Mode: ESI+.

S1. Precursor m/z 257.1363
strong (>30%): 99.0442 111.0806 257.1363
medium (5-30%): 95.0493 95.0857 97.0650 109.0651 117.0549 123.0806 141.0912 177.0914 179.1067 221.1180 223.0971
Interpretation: C11H22NaO5+; most likely C11H22O5 as [M+Na]+. No structure assigned. This ion alone may not settle the call. RT = 117 s

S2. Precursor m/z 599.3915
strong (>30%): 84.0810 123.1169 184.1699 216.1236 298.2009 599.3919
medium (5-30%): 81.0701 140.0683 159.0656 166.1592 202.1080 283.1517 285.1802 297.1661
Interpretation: Fragments: 298.2009 C16H28NO4+, 216.1236 C10H18NO4+, 184.1699 C11H22NO+, 84.0810 C5H10N+. Tentative composition C31H55N2O9+. RT = 111 s

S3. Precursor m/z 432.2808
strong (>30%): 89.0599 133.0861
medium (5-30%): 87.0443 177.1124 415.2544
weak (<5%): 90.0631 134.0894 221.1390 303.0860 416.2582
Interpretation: Fragments: 133.0861 C6H13O3+, 89.0599 C4H9O2+. Likely Nonaethylene glycol, OCCOCCOCCOCCOCCOCCOCCOCCOCCO (C18H38O10, [M+NH4]+). Likely class: Organooxygen compounds. RT = 112 s.
Structure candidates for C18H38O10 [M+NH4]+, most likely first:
0.88 Nonaethylene glycol, OCCOCCOCCOCCOCCOCCOCCOCCOCCO
0.12 not listed

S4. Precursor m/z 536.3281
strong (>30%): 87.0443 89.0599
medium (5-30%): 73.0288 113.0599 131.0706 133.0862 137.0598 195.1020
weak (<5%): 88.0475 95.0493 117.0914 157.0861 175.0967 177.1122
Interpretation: Main product ions: 133.0862 C6H13O3+, 89.0599 C4H9O2+, 87.0443 C4H7O2+. C22H50NO13+; most likely C22H46O13 as [M+NH4]+. No structure assigned. RT = 115 s

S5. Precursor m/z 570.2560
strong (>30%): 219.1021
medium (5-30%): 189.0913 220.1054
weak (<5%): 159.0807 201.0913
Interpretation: Assigned ions: 219.1021 C13H15O3+, 189.0913 C12H13O2+. Tentatively 5'-Methoxyisolariciresinol 3alpha-O-beta-glucopyranoside, COc1cc2c(cc1O)C(c1cc(OC)c(O)c(OC)c1)C(COC1OC(CO)C(O)C(O)C1O)C(CO)C2 or a related isomer (C27H36O12, [M+NH4]+). Likely class: Lignan glycosides. RT = 118 s.
Structure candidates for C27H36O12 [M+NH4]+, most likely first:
0.18 5'-Methoxyisolariciresinol 3alpha-O-beta-glucopyranoside, COc1cc2c(cc1O)C(c1cc(OC)c(O)c(OC)c1)C(COC1OC(CO)C(O)C(O)C1O)C(CO)C2
0.13 Lyoniside, COc1cc(C2c3c(cc(OC)c(O)c3OC)CC(CO)C2COC2OCC(O)C(O)C2O)cc(OC)c1O
0.69 not listed

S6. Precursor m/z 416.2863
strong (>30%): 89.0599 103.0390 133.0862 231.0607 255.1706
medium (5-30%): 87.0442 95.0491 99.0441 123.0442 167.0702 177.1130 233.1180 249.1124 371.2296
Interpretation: Peaks explained: 371.2296 C16H35O9+, 177.1130 C8H17O4+, 133.0862 C6H13O3+, 123.0442 C7H7O2+, 103.0390 C4H7O3+, 89.0599 C4H9O2+. C18H42NO9+; most likely C18H38O9 as [M+NH4]+. No structure assigned. RT = 108 s

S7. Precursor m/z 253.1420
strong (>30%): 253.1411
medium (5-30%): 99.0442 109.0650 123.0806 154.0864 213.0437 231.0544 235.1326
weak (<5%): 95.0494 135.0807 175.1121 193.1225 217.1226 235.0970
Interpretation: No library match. No formula scored well. Losses from the precursor: H2O to 235.1326. By mass alone: 135.0807 C9H11O+, 109.0650 C7H9O+, 95.0494 C6H7O+. RT = 115 s

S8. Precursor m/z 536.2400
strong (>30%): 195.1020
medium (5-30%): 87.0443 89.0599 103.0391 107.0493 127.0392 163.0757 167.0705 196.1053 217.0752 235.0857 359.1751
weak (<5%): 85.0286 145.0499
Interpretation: Tentative composition C27H36NO10+. The selected precursor is its M+2 isotope peak. RT = 118 s

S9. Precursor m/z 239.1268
strong (>30%): 111.0806 239.1259
medium (5-30%): 95.0493 97.0650 99.0442 105.0337 109.0650 123.0806 163.0756 179.0706 179.1068 207.0996 221.0820 221.1178
Interpretation: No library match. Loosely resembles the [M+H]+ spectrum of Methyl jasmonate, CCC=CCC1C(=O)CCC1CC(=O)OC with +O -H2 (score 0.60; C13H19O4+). Tentative formulas, best first: C13H19O4+ (score 0.82, explains 90%). Top candidate: [M+H]+ of C13H18O4. Losses from the precursor: CH4O to 207.0996, C2H4O2 to 179.1068. By mass alone: 111.0806 C7H11O+, 109.0650 C7H9O+, 99.0442 C5H7O2+, 97.0650 C6H9O+, 95.0493 C6H7O+. RT = 116 s

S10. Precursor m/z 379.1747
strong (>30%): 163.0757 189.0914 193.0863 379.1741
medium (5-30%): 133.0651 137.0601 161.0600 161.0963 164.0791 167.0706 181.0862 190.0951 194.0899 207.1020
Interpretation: Tentative composition C20H27O7+. This ion alone may not settle the call. RT = 116 s

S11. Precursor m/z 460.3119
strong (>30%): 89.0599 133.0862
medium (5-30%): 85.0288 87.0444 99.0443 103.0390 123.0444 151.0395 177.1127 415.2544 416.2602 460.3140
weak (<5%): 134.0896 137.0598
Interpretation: Peaks explained: 177.1127 C8H17O4+, 133.0862 C6H13O3+, 89.0599 C4H9O2+. Tentatively PEG-10EO, CCOCCOCCOCCOCCOCCOCCOCCOCCOCCO (C20H42O10, [M+NH4]+). Likely class: Organooxygen compounds. RT = 112 s.
Structure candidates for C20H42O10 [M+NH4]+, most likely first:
0.52 PEG-10EO, CCOCCOCCOCCOCCOCCOCCOCCOCCOCCO
0.48 not listed

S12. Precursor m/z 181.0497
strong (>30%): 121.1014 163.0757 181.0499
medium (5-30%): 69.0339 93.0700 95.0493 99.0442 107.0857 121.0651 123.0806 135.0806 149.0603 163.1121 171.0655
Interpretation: Fragment formulas: 99.0442 C5H7O2+, 95.0493 C6H7O+, 93.0700 C7H9+, 69.0339 C4H5O+. The ion is C9H9O4+. RT = 109 s

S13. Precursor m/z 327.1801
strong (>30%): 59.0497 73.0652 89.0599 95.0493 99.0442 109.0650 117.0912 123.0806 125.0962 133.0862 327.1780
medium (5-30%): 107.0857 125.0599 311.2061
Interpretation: Tentative composition C15H28NaO6+. This ion alone may not settle the call. RT = 119 s

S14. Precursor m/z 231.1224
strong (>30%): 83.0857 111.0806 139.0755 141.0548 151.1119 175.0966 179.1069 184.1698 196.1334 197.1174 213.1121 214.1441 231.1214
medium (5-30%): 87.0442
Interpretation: Fragment formulas: 141.0548 C7H9O3+, 83.0857 C6H11+. C11H19O5+; most likely C11H18O5 as [M+H]+. No structure assigned. RT = 111 s.
Structure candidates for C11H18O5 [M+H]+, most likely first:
0.12 8-(oxiran-2-ylmethoxy)-8-oxooctanoic acid, O=C(O)CCCCCCC(=O)OCC1CO1
0.88 not listed

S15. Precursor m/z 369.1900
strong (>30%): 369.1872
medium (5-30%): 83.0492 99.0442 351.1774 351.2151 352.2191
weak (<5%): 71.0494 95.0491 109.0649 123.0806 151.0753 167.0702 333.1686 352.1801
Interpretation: Tentative composition C19H29O7+. A better scan would help confirm this. RT = 112 s

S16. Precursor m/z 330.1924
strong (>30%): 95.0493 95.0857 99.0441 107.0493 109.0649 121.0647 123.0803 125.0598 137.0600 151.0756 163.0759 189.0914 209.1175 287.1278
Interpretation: C16H28NO6+; most likely C16H24O6 as [M+NH4]+. No structure assigned. RT = 109 s.
Structure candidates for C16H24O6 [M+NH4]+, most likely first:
0.12 CC(C)(O)C1CC23OC2C2OC(C)(C)C(O)CC24OC4C3O1
0.88 not listed

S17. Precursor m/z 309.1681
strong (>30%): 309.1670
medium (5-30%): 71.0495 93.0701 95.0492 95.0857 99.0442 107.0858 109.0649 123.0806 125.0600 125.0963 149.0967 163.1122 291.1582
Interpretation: Fragment formulas: 109.0649 C7H9O+, 99.0442 C5H7O2+. Tentative composition C15H26NaO5+. RT = 119 s

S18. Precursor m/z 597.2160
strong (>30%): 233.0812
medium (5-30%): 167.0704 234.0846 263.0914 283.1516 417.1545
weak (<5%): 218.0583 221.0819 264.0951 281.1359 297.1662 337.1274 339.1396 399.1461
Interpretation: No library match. Tentative formulas, best first: C23H37N2O16+ (score 0.10, explains 97%). RT = 110 s

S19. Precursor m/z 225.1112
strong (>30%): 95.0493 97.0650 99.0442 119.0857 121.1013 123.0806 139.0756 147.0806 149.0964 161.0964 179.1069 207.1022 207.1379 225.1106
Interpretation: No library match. No formula scored well. Losses from the precursor: CH2O2 to 179.1069. By mass alone: 149.0964 C10H13O+, 119.0857 C9H11+, 97.0650 C6H9O+. RT = 114 s

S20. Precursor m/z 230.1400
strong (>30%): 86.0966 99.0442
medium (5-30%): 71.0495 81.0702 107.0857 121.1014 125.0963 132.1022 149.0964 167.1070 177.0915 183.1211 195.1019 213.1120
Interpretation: Fragments: 149.0964 C10H13O+, 99.0442 C5H7O2+. Tentative composition C11H20NO4+. RT = 120 s

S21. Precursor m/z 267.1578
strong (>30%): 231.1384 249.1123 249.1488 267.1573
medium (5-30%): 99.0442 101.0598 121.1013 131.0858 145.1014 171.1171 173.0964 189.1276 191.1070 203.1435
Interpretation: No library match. No formula scored well. By mass alone: 145.1014 C11H13+, 131.0858 C10H11+, 99.0442 C5H7O2+. RT = 119 s

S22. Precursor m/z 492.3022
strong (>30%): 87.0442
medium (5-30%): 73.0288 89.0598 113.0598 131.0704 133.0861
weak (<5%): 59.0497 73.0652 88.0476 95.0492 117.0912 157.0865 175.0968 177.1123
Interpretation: Fragment formulas: 133.0861 C6H13O3+, 131.0704 C6H11O3+, 113.0598 C6H9O2+, 89.0598 C4H9O2+, 87.0442 C4H7O2+, 73.0288 C3H5O2+. Tentatively OCCOCCOCCOCCOCCOOCCOCCOCCOCCOCCO or a related isomer (C20H42O12, [M+NH4]+). Likely class: Organooxygen compounds. RT = 111 s.
Structure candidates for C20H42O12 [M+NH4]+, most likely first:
0.20 OCCOCCOCCOCCOCCOOCCOCCOCCOCCOCCO
0.80 not listed

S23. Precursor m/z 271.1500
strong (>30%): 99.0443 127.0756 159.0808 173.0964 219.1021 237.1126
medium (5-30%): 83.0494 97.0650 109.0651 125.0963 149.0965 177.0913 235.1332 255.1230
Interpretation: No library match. No formula scored well. RT = 118 s

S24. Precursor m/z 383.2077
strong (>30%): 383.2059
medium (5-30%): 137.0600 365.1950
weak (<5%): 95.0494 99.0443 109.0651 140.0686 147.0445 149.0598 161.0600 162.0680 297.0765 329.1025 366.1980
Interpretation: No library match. Tentative formulas, best first: C20H31O7+ (score 0.83, explains 75%). Top candidate: [M+H]+ of C20H30O7. By mass alone: 109.0651 C7H9O+, 99.0443 C5H7O2+, 95.0494 C6H7O+. RT = 112 s

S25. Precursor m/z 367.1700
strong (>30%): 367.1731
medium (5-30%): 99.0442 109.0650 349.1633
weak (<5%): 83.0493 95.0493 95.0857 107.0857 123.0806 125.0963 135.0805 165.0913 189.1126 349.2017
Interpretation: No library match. No formula scored well. By mass alone: 109.0650 C7H9O+, 107.0857 C8H11+, 95.0857 C7H11+, 95.0493 C6H7O+, 83.0493 C5H7O+. RT = 120 s

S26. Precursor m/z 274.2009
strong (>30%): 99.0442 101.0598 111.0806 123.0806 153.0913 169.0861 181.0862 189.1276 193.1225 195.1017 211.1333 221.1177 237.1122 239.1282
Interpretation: Fragment formulas: 211.1333 C12H19O3+, 193.1225 C12H17O2+, 189.1276 C13H17O+, 111.0806 C7H11O+, 101.0598 C5H9O2+, 99.0442 C5H7O2+. Tentative composition C14H28NO4+. RT = 113 s

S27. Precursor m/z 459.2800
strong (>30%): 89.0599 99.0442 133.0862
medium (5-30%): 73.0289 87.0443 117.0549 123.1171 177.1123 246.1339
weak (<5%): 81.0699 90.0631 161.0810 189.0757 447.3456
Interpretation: Fragments: 99.0442 C5H7O2+, 89.0599 C4H9O2+. Likely decaethylene glycol, OCCOCCOCCOCCOCCOCCOCCOCCOCCOCCO (C20H42O11, [M+H]+). Likely class: Organooxygen compounds. RT = 117 s.
Structure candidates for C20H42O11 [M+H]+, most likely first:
0.73 decaethylene glycol, OCCOCCOCCOCCOCCOCCOCCOCCOCCOCCO
0.27 not listed

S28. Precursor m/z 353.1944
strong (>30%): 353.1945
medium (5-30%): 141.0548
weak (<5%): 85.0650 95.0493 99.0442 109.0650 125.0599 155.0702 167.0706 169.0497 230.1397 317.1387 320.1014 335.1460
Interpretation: Tentative composition C17H30NaO6+. A better scan would help confirm this. RT = 117 s

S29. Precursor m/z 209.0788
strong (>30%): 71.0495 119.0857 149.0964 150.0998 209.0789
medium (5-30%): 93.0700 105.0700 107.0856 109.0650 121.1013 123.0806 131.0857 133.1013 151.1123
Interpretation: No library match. No formula scored well. By mass alone: 109.0650 C7H9O+, 107.0856 C8H11+, 93.0700 C7H9+, 71.0495 C4H7O+. RT = 108 s

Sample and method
Source: Homo sapiens
Mass spectrometer: Q Exactive
Sample metadata: extract: ethanol-water (9:1); time: day 1; material: arm skin swab; method: C18 reverse phase, positive ESI, Q Exactive
